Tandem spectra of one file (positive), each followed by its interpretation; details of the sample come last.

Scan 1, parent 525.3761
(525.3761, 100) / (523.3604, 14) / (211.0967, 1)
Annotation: Ion C28H54NaO7+, likely [M+Na]+ of C28H54O7; structure open. RT = 453 s

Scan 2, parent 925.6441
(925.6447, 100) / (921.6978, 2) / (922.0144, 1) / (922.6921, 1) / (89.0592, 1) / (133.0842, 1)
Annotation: Tentative composition C46H94NaO16+. Another ion of the same compound would help confirm this. RT = 453 s

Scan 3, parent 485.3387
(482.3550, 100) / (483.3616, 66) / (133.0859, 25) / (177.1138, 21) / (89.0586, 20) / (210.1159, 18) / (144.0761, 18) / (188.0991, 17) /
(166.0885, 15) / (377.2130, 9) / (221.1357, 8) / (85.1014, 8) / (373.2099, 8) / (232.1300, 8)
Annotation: By mass alone: 144.0761 C5H10N3O2+, 133.0859 C6H13O3+, 85.1014 C6H13+. Often a marker: 133.0859 (polyethylene glycol unit); isomers are possible. No confident formula. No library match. RT = 453 s
